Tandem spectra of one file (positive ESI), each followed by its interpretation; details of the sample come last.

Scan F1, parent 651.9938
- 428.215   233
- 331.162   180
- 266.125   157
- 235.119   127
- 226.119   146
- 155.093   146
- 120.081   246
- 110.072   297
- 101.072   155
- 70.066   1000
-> Low-mass fragments fit 155.093 C6H11N4O+, 120.081 C8H10N+, 110.072 C5H8N3+, 101.072 C4H9N2O+. Possible markers: 120.081 (phenylalanine immonium), 110.072 (histidine immonium). It comes off at 9.5 min.

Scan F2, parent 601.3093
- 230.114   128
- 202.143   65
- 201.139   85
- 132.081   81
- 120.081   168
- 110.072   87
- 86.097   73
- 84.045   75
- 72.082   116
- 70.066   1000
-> Best ion formula, uncertain: C30H42N5O8+. The selected precursor is its M+1 isotope peak. Estimated probability 0.65. It comes off at 9.5 min.

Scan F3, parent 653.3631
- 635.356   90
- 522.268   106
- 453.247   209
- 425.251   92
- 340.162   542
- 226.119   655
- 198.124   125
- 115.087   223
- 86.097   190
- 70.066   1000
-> Likely formula C29H48N8O9 ([M+H]+, ion C29H49N8O9+). Estimated probability 0.87. It comes off at 9.5 min.
Peak formulas, by exact mass: 70.066: C4H8N+ | 86.097: C5H12N+ | 115.087: C5H11N2O+ | 198.124: C9H16N3O2+ | 226.119: C10H16N3O3+ | 453.247: C20H33N6O6+ | 522.268: C23H36N7O7+

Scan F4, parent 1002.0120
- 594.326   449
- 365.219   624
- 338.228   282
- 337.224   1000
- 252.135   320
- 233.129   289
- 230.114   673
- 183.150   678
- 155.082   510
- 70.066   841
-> Low-mass fragments fit 155.082 C7H11N2O2+. It comes off at 9.5 min.

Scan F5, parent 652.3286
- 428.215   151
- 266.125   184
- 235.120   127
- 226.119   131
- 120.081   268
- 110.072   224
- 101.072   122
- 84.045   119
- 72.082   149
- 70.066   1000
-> Low-mass fragments fit 120.081 C8H10N+, 110.072 C5H8N3+, 101.072 C4H9N2O+. Possible markers: 120.081 (phenylalanine immonium), 110.072 (histidine immonium). It comes off at 9.5 min.

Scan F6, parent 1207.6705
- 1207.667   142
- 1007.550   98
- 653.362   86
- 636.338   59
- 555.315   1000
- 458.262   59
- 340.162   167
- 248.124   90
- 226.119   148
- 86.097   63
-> Best ion formula, uncertain: C54H91N14O17+. Some main peaks are unassigned, so the spectrum may be mixed. It comes off at 9.5 min.

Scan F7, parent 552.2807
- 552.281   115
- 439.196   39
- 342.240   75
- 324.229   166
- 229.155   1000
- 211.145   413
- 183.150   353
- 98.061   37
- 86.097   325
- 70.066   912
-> Best ion formula, uncertain: C27H39N5NaO6+. Estimated probability 0.61. It comes off at 9.5 min.
Peak formulas, by exact mass: 70.066: C4H8N+ | 86.097: C5H12N+ | 183.150: C10H19N2O+ | 211.145: C11H19N2O2+ | 229.155: C11H21N2O3+ | 324.229: C17H30N3O3+ | 342.240: C17H32N3O4+ | 552.281: C27H39N5NaO6+ (precursor)

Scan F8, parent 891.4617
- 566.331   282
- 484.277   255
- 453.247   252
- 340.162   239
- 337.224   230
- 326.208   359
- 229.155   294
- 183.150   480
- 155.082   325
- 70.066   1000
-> Likely formula C45H62N8O11 ([M+H]+, ion C45H63N8O11+). A better scan would help confirm this. Estimated probability 0.78. It comes off at 9.5 min.
Structure candidates for C45H62N8O11 [M+H]+, most likely first: CCC(C)C(NC(=O)C1CCCN1C(=O)CNC(=O)C1CCCN1C(=O)C(Cc1ccccc1)NC(=O)C1CCCN1C(=O)C(N)Cc1ccc(O)cc1)C(=O)NC(C(=O)O)C(C)O (in silico) 10% | none of these 90%
Peak formulas, by exact mass: 70.066: C4H8N+ | 155.082: C7H11N2O2+ | 183.150: C10H19N2O+ | 229.155: C11H21N2O3+ | 326.208: C16H28N3O4+

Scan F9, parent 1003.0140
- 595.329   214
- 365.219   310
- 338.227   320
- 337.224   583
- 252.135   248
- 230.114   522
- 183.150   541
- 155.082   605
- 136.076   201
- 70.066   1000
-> Low-mass fragments fit 155.082 C7H11N2O2+, 136.076 C8H10NO+. Possible markers: 136.076 (tyrosine immonium). It comes off at 9.5 min.

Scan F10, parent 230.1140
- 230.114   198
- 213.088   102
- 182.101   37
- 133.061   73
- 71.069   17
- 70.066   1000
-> Tentatively prolylasparagine, NC(=O)CC(NC(=O)C1CCCN1)C(=O)O or a related isomer (C9H15N3O4, [M+H]+). Estimated probability 0.69. It comes off at 9.5 min.
Structure candidates for C9H15N3O4 [M+H]+, most likely first: prolylasparagine, NC(=O)CC(NC(=O)C1CCCN1)C(=O)O 69% | none of these 31%
Peak formulas, by exact mass: 70.066: C4H8N+ | 133.061: C4H9N2O3+ | 213.088: C9H13N2O4+ | 230.114: C9H16N3O4+ (precursor)

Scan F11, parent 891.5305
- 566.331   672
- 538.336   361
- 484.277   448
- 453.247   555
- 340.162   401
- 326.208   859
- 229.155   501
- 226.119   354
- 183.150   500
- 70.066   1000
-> Likely formula C42H70N10O11 ([M+H]+, ion C42H71N10O11+). Estimated probability 0.81. It comes off at 9.5 min.
Peak formulas, by exact mass: 70.066: C4H8N+ | 183.150: C10H19N2O+ | 226.119: C10H16N3O3+ | 229.155: C11H21N2O3+ | 326.208: C16H28N3O4+

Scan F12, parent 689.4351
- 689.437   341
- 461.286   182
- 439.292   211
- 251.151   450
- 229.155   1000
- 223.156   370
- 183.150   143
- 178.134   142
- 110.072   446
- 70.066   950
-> Tentatively CC(C)CC(NC(=O)C1CCCN1C(=O)C(CC(C)C)NC(=O)C1CCCN1C(=O)C(CC(C)C)NC(=O)C(N)Cc1cnc[nH]1)C(=O)O or a related isomer (C34H56N8O7, [M+H]+). Estimated probability 0.51. It comes off at 9.5 min.
Structure candidates for C34H56N8O7 [M+H]+, most likely first: CC(C)CC(NC(=O)C1CCCN1C(=O)C(CC(C)C)NC(=O)C1CCCN1C(=O)C(CC(C)C)NC(=O)C(N)Cc1cnc[nH]1)C(=O)O 31% | CC(C)CC(N)C(=O)NC(Cc1cnc[nH]1)C(=O)NC(CC(C)C)C(=O)N1CCCC1C(=O)NC(CC(C)C)C(=O)N1CCCC1C(=O)O 4% | none of these 65%
Peak formulas, by exact mass: 70.066: C4H8N+ | 110.072: C5H8N3+ | 178.134: C10H16N3+ | 183.150: C10H19N2O+ | 223.156: C11H19N4O+ | 229.155: C11H21N2O3+ | 251.151: C12H19N4O2+ | 461.286: C20H39N5O7+• | 689.437: C34H57N8O7+ (precursor)

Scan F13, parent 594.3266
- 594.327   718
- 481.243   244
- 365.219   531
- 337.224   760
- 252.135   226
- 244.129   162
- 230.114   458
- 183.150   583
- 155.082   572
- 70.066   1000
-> Tentatively CCC(C)C(NC(=O)C1CCCN1C(=O)CNC(=O)C1CCCN1)C(=O)N1CCCC1C(=O)NC(CC(N)=O)C(=O)O or a related isomer (C27H43N7O8, [M+H]+). Estimated probability 0.52. It comes off at 9.6 min.
Structure candidates for C27H43N7O8 [M+H]+, most likely first: CCC(C)C(NC(=O)C1CCCN1C(=O)CNC(=O)C1CCCN1)C(=O)N1CCCC1C(=O)NC(CC(N)=O)C(=O)O 35% | none of these 65%
Peak formulas, by exact mass: 70.066: C4H8N+ | 155.082: C7H11N2O2+ | 183.150: C10H19N2O+ | 230.114: C9H16N3O4+ | 244.129: C10H18N3O4+ | 252.135: C12H18N3O3+ | 481.243: C21H33N6O7+ | 594.327: C27H44N7O8+ (precursor)

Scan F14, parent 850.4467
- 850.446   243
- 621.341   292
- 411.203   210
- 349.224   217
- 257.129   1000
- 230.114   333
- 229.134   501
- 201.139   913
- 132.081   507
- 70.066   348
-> Best ion formula, uncertain: C42H60N9O10+. Estimated probability 0.59. It comes off at 9.6 min.
Peak formulas, by exact mass: 70.066: C4H8N+ | 132.081: C9H10N+ | 201.139: C13H17N2+ | 229.134: C14H17N2O+ | 230.114: C9H16N3O4+ | 257.129: C15H17N2O2+ | 850.446: C42H60N9O10+ (precursor)

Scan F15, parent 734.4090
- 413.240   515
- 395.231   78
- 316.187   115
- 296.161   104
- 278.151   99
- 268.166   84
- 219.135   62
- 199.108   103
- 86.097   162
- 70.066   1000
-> Best ion formula, uncertain: C35H56N7O10+. Estimated probability 0.59. It comes off at 9.6 min.
Peak formulas, by exact mass: 70.066: C4H8N+ | 86.097: C5H12N+ | 199.108: C9H15N2O3+ | 219.135: C9H19N2O4+ | 268.166: C13H22N3O3+ | 278.151: C14H20N3O3+ | 296.161: C14H22N3O4+ | 316.187: C14H26N3O5+ | 395.231: C19H31N4O5+

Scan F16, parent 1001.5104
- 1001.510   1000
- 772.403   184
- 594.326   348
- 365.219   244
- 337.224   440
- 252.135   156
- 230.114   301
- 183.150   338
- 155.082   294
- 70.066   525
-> Tentatively CCC(C)C(NC(=O)C1CCCN1C(=O)CNC(=O)C1CCCN1C(=O)C(Cc1ccccc1)NC(=O)C1CCCN1C(=O)C(N)Cc1ccc(O)cc1)C(=O)N1CCCC1C(=O)NC(CC(N)=O)C(=O)O or a related isomer (C50H68N10O12, [M+H]+). Estimated probability 0.52. It comes off at 9.6 min.
Peak formulas, by exact mass: 70.066: C4H8N+ | 155.082: C7H11N2O2+ | 183.150: C10H19N2O+ | 230.114: C9H16N3O4+ | 252.135: C12H18N3O3+ | 1001.510: C50H69N10O12+ (precursor)

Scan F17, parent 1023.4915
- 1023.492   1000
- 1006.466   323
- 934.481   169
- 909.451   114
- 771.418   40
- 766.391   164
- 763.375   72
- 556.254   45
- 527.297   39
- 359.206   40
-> Likely formula C50H68N10O12 ([M+Na]+, ion C50H68N10NaO12+). Estimated probability 0.86. It comes off at 9.6 min.
Peak formulas, by exact mass: 1006.466: C50H65N9NaO12+ | 1023.492: C50H68N10NaO12+ (precursor)

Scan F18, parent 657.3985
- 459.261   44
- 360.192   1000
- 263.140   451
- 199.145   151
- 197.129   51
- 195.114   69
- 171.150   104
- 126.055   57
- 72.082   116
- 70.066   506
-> Tentatively CC(C)C(N)C(=O)NC(C(=O)NC(C(=O)N1CCCC1C(=O)N1CCCC1C(=O)NC(Cc1ccccc1)C(=O)O)C(C)C)C(C)C or a related isomer (C34H52N6O7, [M+H]+). Likely class: Polypeptides. Estimated probability 0.68. It comes off at 9.6 min.
Structure candidates for C34H52N6O7 [M+H]+, most likely first: CC(C)C(N)C(=O)NC(C(=O)NC(C(=O)N1CCCC1C(=O)N1CCCC1C(=O)NC(Cc1ccccc1)C(=O)O)C(C)C)C(C)C 68% | none of these 32%
Peak formulas, by exact mass: 70.066: C4H8N+ | 72.082: C4H10N+ | 126.055: C6H8NO2+ | 171.150: C9H19N2O+ | 195.114: C10H15N2O2+ | 197.129: C10H17N2O2+ | 199.145: C10H19N2O2+ | 263.140: C14H19N2O3+ | 360.192: C19H26N3O4+ | 459.261: C24H35N4O5+

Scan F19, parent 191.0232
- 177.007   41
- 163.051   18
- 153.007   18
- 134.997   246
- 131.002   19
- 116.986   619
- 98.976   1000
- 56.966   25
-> Reads as calcium adduct ion (CaC5H11O5+). Estimated probability 0.88. It comes off at 9.6 min.

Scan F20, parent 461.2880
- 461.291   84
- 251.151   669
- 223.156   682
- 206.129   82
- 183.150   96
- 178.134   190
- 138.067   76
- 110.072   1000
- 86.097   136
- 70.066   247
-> Ranked ion formulas (unconfirmed): C23H37N6O4+ 0.14. Low-mass fragments fit 138.067 C6H8N3O+, 110.072 C5H8N3+, 86.097 C5H12N+. Possible markers: 110.072 (histidine immonium). It comes off at 9.6 min.

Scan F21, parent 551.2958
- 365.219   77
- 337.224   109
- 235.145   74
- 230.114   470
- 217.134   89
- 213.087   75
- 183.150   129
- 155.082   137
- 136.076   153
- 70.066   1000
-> Low-mass fragments fit 155.082 C7H11N2O2+, 136.076 C8H10NO+. Possible markers: 136.076 (tyrosine immonium). It comes off at 9.6 min.

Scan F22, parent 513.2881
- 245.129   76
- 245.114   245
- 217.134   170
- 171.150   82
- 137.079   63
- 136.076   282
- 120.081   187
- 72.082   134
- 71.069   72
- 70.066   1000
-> Low-mass fragments fit 171.150 C9H19N2O+, 136.076 C8H10NO+, 120.081 C8H10N+. Possible markers: 136.076 (tyrosine immonium), 120.081 (phenylalanine immonium). It comes off at 9.6 min.

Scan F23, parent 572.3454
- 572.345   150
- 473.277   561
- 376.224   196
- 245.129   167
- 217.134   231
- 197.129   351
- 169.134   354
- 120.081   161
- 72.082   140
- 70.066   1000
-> Tentatively CC(C)CC(NC(=O)C(Cc1ccccc1)NC(=O)C1CCCN1C(=O)C1CCCN1C(=O)C(N)C(C)C)C(=O)O or a related isomer (C30H45N5O6, [M+H]+). Estimated probability 0.51. It comes off at 9.7 min.
Structure candidates for C30H45N5O6 [M+H]+, most likely first: CC(C)CC(NC(=O)C(Cc1ccccc1)NC(=O)C1CCCN1C(=O)C1CCCN1C(=O)C(N)C(C)C)C(=O)O 51% | none of these 49%
Peak formulas, by exact mass: 70.066: C4H8N+ | 72.082: C4H10N+ | 120.081: C8H10N+ | 169.134: C9H17N2O+ | 197.129: C10H17N2O2+ | 217.134: C13H17N2O+ | 245.129: C14H17N2O2+ | 376.224: C20H30N3O4+ | 473.277: C25H37N4O5+ | 572.345: C30H46N5O6+ (precursor)

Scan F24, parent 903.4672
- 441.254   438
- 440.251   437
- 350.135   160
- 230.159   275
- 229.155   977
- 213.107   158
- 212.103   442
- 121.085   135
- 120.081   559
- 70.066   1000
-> Likely formula C42H63N9O13 ([M+H]+, ion C42H64N9O13+). The selected precursor is its M+1 isotope peak. Estimated probability 0.72. It comes off at 9.7 min.

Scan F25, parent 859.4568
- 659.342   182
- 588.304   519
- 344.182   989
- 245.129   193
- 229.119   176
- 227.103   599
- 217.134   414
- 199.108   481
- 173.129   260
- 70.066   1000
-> Likely formula C41H62N8O12 ([M+H]+, ion C41H63N8O12+). Estimated probability 0.81. It comes off at 9.7 min.
Peak formulas, by exact mass: 70.066: C4H8N+ | 173.129: C8H17N2O2+ | 199.108: C9H15N2O3+ | 217.134: C13H17N2O+ | 227.103: C10H15N2O4+ | 229.119: C10H17N2O4+ | 245.129: C14H17N2O2+ | 344.182: C15H26N3O6+ | 659.342: C32H47N6O9+

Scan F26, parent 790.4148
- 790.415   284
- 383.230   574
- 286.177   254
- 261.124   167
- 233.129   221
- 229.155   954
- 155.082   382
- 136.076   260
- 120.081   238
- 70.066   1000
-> Tentatively CCC(C)C(NC(=O)C1CCCN1C(=O)CNC(=O)C1CCCN1C(=O)C(Cc1ccccc1)NC(=O)C1CCCN1C(=O)C(N)Cc1ccc(O)cc1)C(=O)O or a related isomer (C41H55N7O9, [M+H]+). Estimated probability 0.70. It comes off at 9.7 min.
Structure candidates for C41H55N7O9 [M+H]+, most likely first: CCC(C)C(NC(=O)C1CCCN1C(=O)CNC(=O)C1CCCN1C(=O)C(Cc1ccccc1)NC(=O)C1CCCN1C(=O)C(N)Cc1ccc(O)cc1)C(=O)O 70% | CC(C)CC(NC(=O)C1CCCN1C(=O)CNC(=O)C1CCCN1C(=O)C(Cc1ccccc1)NC(=O)C1CCCN1C(=O)C(N)Cc1ccc(O)cc1)C(=O)O (in silico) 3% | none of these 27%
Peak formulas, by exact mass: 70.066: C4H8N+ | 120.081: C8H10N+ | 136.076: C8H10NO+ | 155.082: C7H11N2O2+ | 229.155: C11H21N2O3+ | 233.129: C13H17N2O2+ | 261.124: C14H17N2O3+ | 286.177: C13H24N3O4+ | 790.415: C41H56N7O9+ (precursor)

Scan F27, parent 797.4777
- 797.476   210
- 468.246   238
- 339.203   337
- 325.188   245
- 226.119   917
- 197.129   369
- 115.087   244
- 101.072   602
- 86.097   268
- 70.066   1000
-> Likely formula C37H64N8O11 ([M+H]+, ion C37H65N8O11+). Estimated probability 0.84. It comes off at 9.7 min.
Peak formulas, by exact mass: 70.066: C4H8N+ | 86.097: C5H12N+ | 101.072: C4H9N2O+ | 115.087: C5H11N2O+ | 197.129: C10H17N2O2+ | 226.119: C10H16N3O3+ | 797.476: C37H65N8O11+ (precursor)

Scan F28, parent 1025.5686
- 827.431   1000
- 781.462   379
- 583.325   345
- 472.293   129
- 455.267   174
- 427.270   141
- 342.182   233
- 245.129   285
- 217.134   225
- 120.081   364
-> Best ion formula, uncertain: C50H77N10O13+. Estimated probability 0.55. It comes off at 9.7 min.
Peak formulas, by exact mass: 120.081: C8H10N+ | 217.134: C13H17N2O+ | 245.129: C14H17N2O2+ | 342.182: C19H24N3O3+

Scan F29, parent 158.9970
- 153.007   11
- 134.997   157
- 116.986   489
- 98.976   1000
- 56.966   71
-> Reads as inorganic or metal-containing ion. Estimated probability 0.80. It comes off at 9.7 min.

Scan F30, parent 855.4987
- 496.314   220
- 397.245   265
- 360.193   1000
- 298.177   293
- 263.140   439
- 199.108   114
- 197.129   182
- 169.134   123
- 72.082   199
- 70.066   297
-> Tentatively CC(C)C(NC(=O)C(NC(=O)C1CCCN1C(=O)C(N)C(C)O)C(C)C)C(=O)NC(C(=O)N1CCCC1C(=O)N1CCCC1C(=O)NC(Cc1ccccc1)C(=O)O)C(C)C or a related isomer (C43H66N8O10, [M+H]+). Likely class: Polypeptides. Estimated probability 0.51. It comes off at 9.7 min.
Structure candidates for C43H66N8O10 [M+H]+, most likely first: CC(C)C(NC(=O)C(NC(=O)C1CCCN1C(=O)C(N)C(C)O)C(C)C)C(=O)NC(C(=O)N1CCCC1C(=O)N1CCCC1C(=O)NC(Cc1ccccc1)C(=O)O)C(C)C 51% | none of these 49%
Peak formulas, by exact mass: 70.066: C4H8N+ | 72.082: C4H10N+ | 169.134: C9H17N2O+ | 197.129: C10H17N2O2+ | 199.108: C9H15N2O3+ | 263.140: C14H19N2O3+ | 298.177: C14H24N3O4+ | 360.193: C19H26N3O4+

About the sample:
Organism: Pseudomonas baetica
Mass spectrometer: Q Exactive
Preparation in this study: Strains cultured, extracted and analyzed by LC-MS/MS on a Q Exactive.
Run details: strain: 04-6(1)
Study: Tiny Earth JGI strains Batch 1
Keywords: Tiny Earth, JGI, Antibiotic Discovery
Accession: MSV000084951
